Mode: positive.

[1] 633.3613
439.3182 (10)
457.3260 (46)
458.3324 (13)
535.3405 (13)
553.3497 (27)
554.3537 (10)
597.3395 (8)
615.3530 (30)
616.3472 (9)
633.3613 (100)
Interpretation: Ion formula probably C33H54NaO10+. Confidence 0.59. Eluted at 5.7 min.
Peaks:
457.3260 C27H46NaO4+
553.3497 C32H50NaO6+
615.3530 C33H52NaO9+
633.3613 C33H54NaO10+ precursor

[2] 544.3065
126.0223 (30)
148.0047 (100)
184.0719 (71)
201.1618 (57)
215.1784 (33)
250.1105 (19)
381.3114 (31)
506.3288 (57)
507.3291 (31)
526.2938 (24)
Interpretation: Mass differences fit H2O to 526.2938. Eluted at 5.8 min.

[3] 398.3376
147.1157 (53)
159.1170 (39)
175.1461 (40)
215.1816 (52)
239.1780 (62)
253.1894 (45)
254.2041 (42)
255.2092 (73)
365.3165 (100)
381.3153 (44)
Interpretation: Fragments with one fitting formula: 159.1170 C12H15+. Formula candidates: C22H44N3O3+ (score 0.16, explains 70%); C27H44NO+ (score 0.14, explains 76%). Eluted at 5.9 min.

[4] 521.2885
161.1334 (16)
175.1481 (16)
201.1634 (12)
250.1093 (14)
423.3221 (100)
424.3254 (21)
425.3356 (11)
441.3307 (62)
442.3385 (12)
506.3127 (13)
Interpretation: Mass differences fit SO3 to 441.3307. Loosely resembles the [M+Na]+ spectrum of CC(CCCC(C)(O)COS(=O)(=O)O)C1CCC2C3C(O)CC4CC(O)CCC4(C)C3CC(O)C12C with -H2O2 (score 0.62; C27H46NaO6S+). Eluted at 5.9 min.

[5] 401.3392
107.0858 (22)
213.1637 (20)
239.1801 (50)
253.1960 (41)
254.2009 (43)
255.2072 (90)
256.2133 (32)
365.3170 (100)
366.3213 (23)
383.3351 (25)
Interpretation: Composition C27H45O2+; not identified further. A better scan would help confirm this. Some main peaks are unassigned, so the spectrum may be mixed. Eluted at 5.9 min.

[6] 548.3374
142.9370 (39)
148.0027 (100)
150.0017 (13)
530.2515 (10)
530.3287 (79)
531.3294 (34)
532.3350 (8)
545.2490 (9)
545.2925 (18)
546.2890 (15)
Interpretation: Likely formula C29H51NO5S ([M+Na]+, ion C29H51NNaO5S+). Class: Steroids and steroid derivatives. Confidence 0.88. Eluted at 6.2 min.
Structure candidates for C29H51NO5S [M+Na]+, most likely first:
CC(CCCC(C)C1CCC2C3CCC4CC(O)CCC4(C)C3CCC12C)C(=O)NCCS(=O)(=O)O (in silico) 0.12
CCC1CC2C3CCC(C(C)CC(C)C(=O)NCCS(=O)(=O)O)C3(C)CCC2C2(C)CCC(O)CC12 0.08
none of these 0.80
Peaks:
150.0017 C7H4NOS+
530.3287 C29H49NNaO4S+

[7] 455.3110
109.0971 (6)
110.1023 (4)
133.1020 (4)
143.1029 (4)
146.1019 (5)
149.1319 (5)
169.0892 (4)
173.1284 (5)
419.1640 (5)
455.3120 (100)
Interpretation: Ion formula probably C29H43O4+. A better scan would help confirm this. Eluted at 6.3 min.

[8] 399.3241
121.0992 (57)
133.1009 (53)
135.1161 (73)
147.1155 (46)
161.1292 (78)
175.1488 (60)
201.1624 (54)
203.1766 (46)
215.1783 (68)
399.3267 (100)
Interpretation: Composition C27H43O2+; not identified further. Class: Steroids and steroid derivatives. Confidence 1.00. Eluted at 6.4 min.
Structure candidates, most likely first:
3beta,7beta-Dihydroxy-5beta-cholestan-26-oic acid, CC(CCCC(C)C1CCC2C3C(O)CC4CC(O)CCC4(C)C3CCC12C)C(=O)O as [M+H-2H2O]+ 0.09
3-hydroxy-5-cholestenoic acid, CC(CCCC(C)C1CCC2C3CC=C4CC(O)CCC4(C)C3CCC12C)C(=O)O as [M+H-H2O]+ 0.09
none of these 0.82
Peaks:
121.0992 C9H13+
133.1009 C10H13+
135.1161 C10H15+
147.1155 C11H15+
175.1488 C13H19+
201.1624 C15H21+
215.1783 C16H23+
399.3267 C27H43O2+ precursor

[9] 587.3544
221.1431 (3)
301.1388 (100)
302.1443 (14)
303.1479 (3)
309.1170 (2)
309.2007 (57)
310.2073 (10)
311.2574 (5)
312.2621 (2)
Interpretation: Composition C34H51O8+; not identified further. A better scan would help confirm this. Some main peaks are unassigned, so the spectrum may be mixed. Eluted at 6.8 min.

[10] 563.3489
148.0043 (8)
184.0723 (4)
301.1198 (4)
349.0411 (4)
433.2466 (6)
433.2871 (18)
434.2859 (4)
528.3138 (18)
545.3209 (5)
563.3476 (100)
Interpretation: Mass differences fit H2O + NH3 to 528.3138. Formula candidates: C31H51N2O5S+ (score 0.37, explains 78%). Eluted at 7.2 min.

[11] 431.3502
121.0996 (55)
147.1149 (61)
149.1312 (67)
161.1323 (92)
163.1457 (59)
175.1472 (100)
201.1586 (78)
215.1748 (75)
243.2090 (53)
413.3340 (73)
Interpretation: Ion formula probably C28H47O3+. This ion alone may not settle the call. Confidence 0.89. Eluted at 7.4 min.
Peaks:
121.0996 C9H13+
147.1149 C11H15+
149.1312 C11H17+
161.1323 C12H17+
175.1472 C13H19+
243.2090 C18H27+

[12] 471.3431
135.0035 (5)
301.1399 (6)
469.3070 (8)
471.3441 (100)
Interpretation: Ion formula probably C28H48NaO4+. Confidence 0.51. Eluted at 7.4 min.
Structure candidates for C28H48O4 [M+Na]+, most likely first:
Typhasterol, CC(C)C(C)C(O)C(O)C(C)C1CCC2C3CC(=O)C4CC(O)CCC4(C)C3CCC12C 0.18
none of these 0.82
Peaks:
135.0035 C5H4NaO3+
301.1399 C16H22NaO4+
471.3441 C28H48NaO4+ precursor

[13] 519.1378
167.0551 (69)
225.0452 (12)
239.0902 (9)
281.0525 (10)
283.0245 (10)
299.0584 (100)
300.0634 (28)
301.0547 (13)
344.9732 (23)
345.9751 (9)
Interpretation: Likely siloxane background ion. Confidence 0.95. Eluted at 9.4 min.

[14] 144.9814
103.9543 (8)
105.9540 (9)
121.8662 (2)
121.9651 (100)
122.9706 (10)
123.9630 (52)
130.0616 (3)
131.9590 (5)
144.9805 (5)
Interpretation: Likely inorganic or metal-containing ion. Confidence 0.80. Eluted at 12.2 min.

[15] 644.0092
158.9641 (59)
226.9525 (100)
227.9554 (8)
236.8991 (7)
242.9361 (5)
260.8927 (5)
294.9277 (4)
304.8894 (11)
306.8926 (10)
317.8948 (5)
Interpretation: Likely inorganic or metal-containing ion. Confidence 0.80. Eluted at 12.3 min.

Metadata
Source given for the study: animalia
Mass spectrometer: maXis
Preparation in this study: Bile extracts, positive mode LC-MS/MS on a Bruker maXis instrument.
Material: bile
Method: positive mode LC-MS/MS, maXis
Study: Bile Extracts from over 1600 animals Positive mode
Keywords: Bile Acids, Animals, Bile Salts
MassIVE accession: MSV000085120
